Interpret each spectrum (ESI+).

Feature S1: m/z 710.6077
msms = [(67.055,8,"C5H7+"),(69.071,10,"C5H9+"),(71.050,5,"C4H7O+"),(71.086,6,"C5H11+"),(81.071,22,"C6H9+"),(83.086,11,"C6H11+"),(93.070,9,"C7H9+"),(95.086,22,"C7H11+"),(97.102,7,"C7H13+"),(105.070,8,"C8H9+"),(107.086,10,"C8H11+"),(109.102,22,"C8H13+"),(119.086,7,"C9H11+"),(121.102,10,"C9H13+"),(123.117,9,"C9H15+"),(133.101,9,"C10H13+"),(135.117,18,"C10H15+"),(147.117,32,"C11H15+"),(149.133,11,"C11H17+"),(161.133,26,"C12H17+"),(175.148,12,"C13H19+"),(189.164,6,"C14H21+"),(201.164,4,"C15H21+"),(203.179,5,"C15H23+"),(215.180,6,"C16H23+"),(243.210,7,"C18H27+"),(369.352,100,"C27H45+"),(370.354,17)]
-> Tentative composition C46H80NO4+. Retention time: 11.7 min.

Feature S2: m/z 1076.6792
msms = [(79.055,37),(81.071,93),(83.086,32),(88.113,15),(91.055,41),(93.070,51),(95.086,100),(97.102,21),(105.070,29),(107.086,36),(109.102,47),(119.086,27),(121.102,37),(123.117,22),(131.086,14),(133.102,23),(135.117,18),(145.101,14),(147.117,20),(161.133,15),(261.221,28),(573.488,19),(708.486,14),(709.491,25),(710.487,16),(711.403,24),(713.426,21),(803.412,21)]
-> Fragments with one fitting formula: 161.133 C12H17+, 147.117 C11H15+, 145.101 C11H13+, 135.117 C10H15+, 133.102 C10H13+, 131.086 C10H11+, 123.117 C9H15+, 121.102 C9H13+, 119.086 C9H11+, 109.102 C8H13+, 107.086 C8H11+, 105.070 C8H9+, 97.102 C7H13+, 95.086 C7H11+, 93.070 C7H9+, 91.055 C7H7+, 88.113 C5H14N+, 83.086 C6H11+, 81.071 C6H9+, 79.055 C6H7+. Commonly read as 91.055 (benzyl or tropylium), though other structures fit. Retention time: 11.7 min.

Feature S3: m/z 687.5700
msms = [(67.055,11,"C5H7+"),(69.071,13,"C5H9+"),(71.086,10,"C5H11+"),(79.055,7,"C6H7+"),(81.071,30,"C6H9+"),(83.086,12,"C6H11+"),(91.055,8,"C7H7+"),(93.070,14,"C7H9+"),(95.086,30,"C7H11+"),(97.102,9,"C7H13+"),(105.070,12,"C8H9+"),(107.086,12,"C8H11+"),(109.102,27,"C8H13+"),(119.086,11,"C9H11+"),(121.101,13,"C9H13+"),(123.117,10,"C9H15+"),(133.101,13,"C10H13+"),(135.117,21,"C10H15+"),(147.117,38,"C11H15+"),(149.133,19,"C11H17+"),(161.133,32,"C12H17+"),(175.148,14,"C13H19+"),(215.180,8,"C16H23+"),(243.210,7,"C18H27+"),(301.217,13,"C20H29O2+"),(319.226,22,"C20H31O3+"),(369.352,100,"C27H45+"),(370.355,15)]
-> A weak lead: CE 20:5;O, C47H74O3, [M+H]+. Retention time: 11.7 min.

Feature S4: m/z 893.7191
msms = [(67.055,29,"C5H7+"),(69.071,16,"C5H9+"),(71.086,11,"C5H11+"),(79.055,15,"C6H7+"),(81.071,31,"C6H9+"),(83.086,14,"C6H11+"),(88.113,7),(91.055,9,"C7H7+"),(93.070,17,"C7H9+"),(95.086,29,"C7H11+"),(97.102,9,"C7H13+"),(105.070,8,"C8H9+"),(107.086,10,"C8H11+"),(109.102,18,"C8H13+"),(121.101,10,"C9H13+"),(135.117,7,"C10H15+"),(277.217,12),(319.223,7,"C18H32NaO3+"),(493.392,7),(549.488,19),(550.493,15),(561.452,8),(611.470,6),(613.483,10),(615.497,11),(616.503,6),(637.481,7,"C39H66NaO5+"),(893.720,100,"precursor")]
-> Tentative composition C55H98NaO7+. Retention time: 11.6 min.

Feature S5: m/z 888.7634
msms = [(67.055,67,"C5H7+"),(69.071,31,"C5H9+"),(71.086,30,"C5H11+"),(79.055,39,"C6H7+"),(81.071,93,"C6H9+"),(83.086,29,"C6H11+"),(85.102,16,"C6H13+"),(91.055,23,"C7H7+"),(93.070,61,"C7H9+"),(95.086,80,"C7H11+"),(105.070,20,"C8H9+"),(107.086,37,"C8H11+"),(109.102,38,"C8H13+"),(119.086,19,"C9H11+"),(121.101,35,"C9H13+"),(131.086,16,"C10H11+"),(133.101,16,"C10H13+"),(135.117,29,"C10H15+"),(149.132,20,"C11H17+"),(163.148,16,"C12H19+"),(243.211,23,"C18H27+"),(261.221,54,"C18H29O+"),(573.489,26,"C37H65O4+"),(575.503,48,"C37H67O4+"),(576.506,16),(597.488,52),(853.727,100,"C55H97O6+ (loss of H2O + NH3)"),(854.733,33)]
-> Tentative composition C55H102NO7+. Retention time: 11.7 min.

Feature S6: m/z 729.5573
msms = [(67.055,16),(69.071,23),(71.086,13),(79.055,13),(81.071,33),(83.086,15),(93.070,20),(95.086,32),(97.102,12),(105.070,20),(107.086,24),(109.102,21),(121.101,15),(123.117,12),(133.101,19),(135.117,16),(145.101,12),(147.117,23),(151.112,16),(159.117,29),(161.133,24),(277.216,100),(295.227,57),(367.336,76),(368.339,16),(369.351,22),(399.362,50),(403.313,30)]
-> Fragments with one fitting formula: 147.117 C11H15+, 145.101 C11H13+, 135.117 C10H15+, 133.101 C10H13+, 123.117 C9H15+, 121.101 C9H13+, 109.102 C8H13+, 107.086 C8H11+, 105.070 C8H9+, 97.102 C7H13+, 95.086 C7H11+, 93.070 C7H9+, 83.086 C6H11+, 81.071 C6H9+, 79.055 C6H7+, 71.086 C5H11+, 69.071 C5H9+, 67.055 C5H7+. Formula candidates: C45H78O5P+ (score 0.16, explains 100%). Retention time: 11.7 min.

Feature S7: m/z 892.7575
msms = [(67.055,85,"C5H7+"),(69.071,53,"C5H9+"),(71.086,42,"C5H11+"),(79.055,40,"C6H7+"),(81.071,100,"C6H9+"),(83.086,42,"C6H11+"),(85.102,22,"C6H13+"),(88.113,23),(91.055,25,"C7H7+"),(93.070,51,"C7H9+"),(95.050,17,"C6H7O+"),(95.086,87,"C7H11+"),(97.102,22,"C7H13+"),(105.070,19,"C8H9+"),(107.086,28,"C8H11+"),(109.102,57,"C8H13+"),(119.086,17,"C9H11+"),(121.101,35,"C9H13+"),(123.117,17,"C9H15+"),(135.117,22,"C10H15+"),(149.132,17,"C11H17+"),(277.216,41,"C18H29O2+"),(439.341,17,"C26H47O5+"),(493.391,22,"C30H53O5+"),(549.487,83,"C35H65O4+"),(550.492,18),(561.450,27,"C35H61O5+"),(615.498,34)]
-> Tentative composition C54H102NO8+. A better scan would help confirm this. Retention time: 11.6 min.

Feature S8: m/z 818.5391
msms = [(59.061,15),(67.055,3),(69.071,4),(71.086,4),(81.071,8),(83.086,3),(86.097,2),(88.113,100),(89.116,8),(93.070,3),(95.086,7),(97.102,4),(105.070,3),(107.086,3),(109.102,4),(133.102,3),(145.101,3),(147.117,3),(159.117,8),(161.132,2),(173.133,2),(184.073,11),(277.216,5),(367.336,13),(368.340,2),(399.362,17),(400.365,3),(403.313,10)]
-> Fragments with one fitting formula: 95.086 C7H11+, 88.113 C5H14N+, 81.071 C6H9+, 59.061 C2H7N2+. Retention time: 11.7 min.

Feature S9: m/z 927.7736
msms = [(67.055,79,"C5H7+"),(69.071,39,"C5H9+"),(71.086,50,"C5H11+"),(79.055,37,"C6H7+"),(81.071,92,"C6H9+"),(83.086,48,"C6H11+"),(85.102,27,"C6H13+"),(88.113,65,"C5H14N+"),(91.055,26,"C7H7+"),(93.070,39,"C7H9+"),(95.086,100,"C7H11+"),(97.102,21,"C7H13+"),(105.071,21,"C8H9+"),(107.086,27,"C8H11+"),(109.102,63,"C8H13+"),(119.086,21,"C9H11+"),(121.102,21,"C9H13+"),(133.101,34,"C10H13+"),(135.118,18,"C10H15+"),(159.117,19,"C12H15+"),(467.372,55),(468.379,29,"C35H48+•"),(549.491,36,"C35H65O4+"),(551.508,42,"C35H67O4+"),(552.508,20,"C37H64N2O+•"),(575.507,25,"C37H67O4+"),(589.485,25),(597.432,25)]
-> Tentative composition C57H103N2O7+. This ion alone may not settle the call. Retention time: 11.7 min.

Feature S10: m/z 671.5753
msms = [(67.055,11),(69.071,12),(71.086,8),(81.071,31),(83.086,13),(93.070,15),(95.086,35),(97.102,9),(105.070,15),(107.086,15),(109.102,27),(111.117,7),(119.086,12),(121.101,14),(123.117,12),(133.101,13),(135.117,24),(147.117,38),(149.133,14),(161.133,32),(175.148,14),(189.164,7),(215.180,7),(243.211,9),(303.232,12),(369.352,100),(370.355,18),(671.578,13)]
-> Formula candidates: C47H75O2+ (score 0.50, explains 95%). Top candidate: [M+H]+ of C47H74O2. Assuming C47H75O2+: main product ions: 369.352 C27H45+, 303.232 C20H31O2+, 243.211 C18H27+, 215.180 C16H23+, 189.164 C14H21+, 175.148 C13H19+, 161.133 C12H17+, 149.133 C11H17+, 147.117 C11H15+, 135.117 C10H15+, 133.101 C10H13+, 123.117 C9H15+, 121.101 C9H13+, 119.086 C9H11+, 111.117 C8H15+, 109.102 C8H13+, 107.086 C8H11+, 105.070 C8H9+, 97.102 C7H13+, 95.086 C7H11+, 93.070 C7H9+, 83.086 C6H11+, 81.071 C6H9+, 71.086 C5H11+, 69.071 C5H9+, 67.055 C5H7+. Retention time: 11.7 min.

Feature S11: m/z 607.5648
msms = [(55.055,4,"C4H7+"),(57.071,33,"C4H9+"),(58.074,1),(67.055,14,"C5H7+"),(69.071,10,"C5H9+"),(71.086,35,"C5H11+"),(81.071,20,"C6H9+"),(83.086,11,"C6H11+"),(85.066,1),(85.102,24,"C6H13+"),(91.929,2),(95.086,27,"C7H11+"),(96.090,1),(97.102,12,"C7H13+"),(99.118,1),(109.102,12,"C8H13+"),(110.105,1),(111.117,4,"C8H15+"),(123.117,6,"C9H15+"),(137.132,3,"C10H17+"),(147.118,1),(151.149,1),(218.763,1),(249.259,1),(266.286,1),(267.269,4,"C18H35O+"),(369.350,1),(607.566,100,"precursor")]
-> Ion C39H75O4+, likely [M+H-H2O]+ of C39H76O5; structure open. Retention time: 11.7 min.

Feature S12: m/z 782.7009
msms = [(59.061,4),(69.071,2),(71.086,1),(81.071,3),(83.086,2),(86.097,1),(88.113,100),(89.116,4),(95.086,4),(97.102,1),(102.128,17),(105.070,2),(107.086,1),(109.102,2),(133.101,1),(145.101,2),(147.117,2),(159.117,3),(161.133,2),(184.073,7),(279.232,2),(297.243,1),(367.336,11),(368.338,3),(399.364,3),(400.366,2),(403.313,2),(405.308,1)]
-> Fragments with one fitting formula: 102.128 C6H16N+, 88.113 C5H14N+. Retention time: 11.6 min.

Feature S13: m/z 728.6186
msms = [(67.055,6,"C5H7+"),(69.071,11,"C5H9+"),(71.086,10,"C5H11+"),(81.071,20,"C6H9+"),(83.086,11,"C6H11+"),(93.071,7,"C7H9+"),(95.086,24,"C7H11+"),(97.102,7,"C7H13+"),(105.070,8,"C8H9+"),(107.086,10,"C8H11+"),(109.102,23,"C8H13+"),(119.085,7,"C9H11+"),(121.101,9,"C9H13+"),(123.117,11,"C9H15+"),(133.101,9,"C10H13+"),(135.117,22,"C10H15+"),(147.117,33,"C11H15+"),(149.132,10,"C11H17+"),(159.117,7,"C12H15+"),(161.132,29,"C12H17+"),(175.148,12,"C13H19+"),(189.164,7,"C14H21+"),(215.179,6,"C16H23+"),(277.216,6,"C18H29O2+"),(367.336,25,"C27H43+"),(369.352,100,"C27H45+"),(370.355,20),(399.362,13,"C28H47O+")]
-> Ion C46H82NO5+, likely [M+NH4]+ of C46H78O5; structure open. Retention time: 11.6 min.

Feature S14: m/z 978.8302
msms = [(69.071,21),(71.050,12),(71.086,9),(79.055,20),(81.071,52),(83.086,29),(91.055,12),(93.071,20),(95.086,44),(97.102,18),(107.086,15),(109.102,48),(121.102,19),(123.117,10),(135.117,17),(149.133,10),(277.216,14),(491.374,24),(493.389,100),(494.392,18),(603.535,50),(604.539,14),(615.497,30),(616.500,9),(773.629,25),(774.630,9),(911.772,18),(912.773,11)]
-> Fragments with one fitting formula: 149.133 C11H17+, 135.117 C10H15+, 123.117 C9H15+, 121.102 C9H13+, 109.102 C8H13+, 107.086 C8H11+, 97.102 C7H13+, 95.086 C7H11+, 93.071 C7H9+, 91.055 C7H7+, 83.086 C6H11+, 81.071 C6H9+, 79.055 C6H7+, 71.086 C5H11+, 69.071 C5H9+. Retention time: 11.7 min.

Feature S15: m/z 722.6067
msms = [(57.071,7,"C4H9+"),(59.061,81),(67.055,9,"C5H7+"),(69.071,12,"C5H9+"),(71.086,11,"C5H11+"),(79.055,7,"C6H7+"),(81.071,26,"C6H9+"),(83.086,13,"C6H11+"),(88.113,8),(93.070,11,"C7H9+"),(95.086,29,"C7H11+"),(97.102,9,"C7H13+"),(105.070,10,"C8H9+"),(107.086,12,"C8H11+"),(109.102,27,"C8H13+"),(119.086,10,"C9H11+"),(121.101,17,"C9H13+"),(123.117,11,"C9H15+"),(133.101,10,"C10H13+"),(135.117,26,"C10H15+"),(147.117,36,"C11H15+"),(149.133,14,"C11H17+"),(161.132,27,"C12H17+"),(175.148,15,"C13H19+"),(215.180,7,"C16H23+"),(243.211,7,"C18H27+"),(369.352,100,"C27H45+"),(370.355,25)]
-> Likely the lipid CE 20:4;O2 (C47H76O4, [M+NH4]+). Retention time: 11.7 min.

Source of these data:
Sample origin: Homo sapiens
Preparation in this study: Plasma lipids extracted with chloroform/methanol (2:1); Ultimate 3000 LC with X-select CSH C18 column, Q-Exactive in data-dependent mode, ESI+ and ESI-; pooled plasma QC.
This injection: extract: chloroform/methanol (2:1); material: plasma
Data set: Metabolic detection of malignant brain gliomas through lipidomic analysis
Keywords: Malignant brain gliomas, Lipidomics
MassIVE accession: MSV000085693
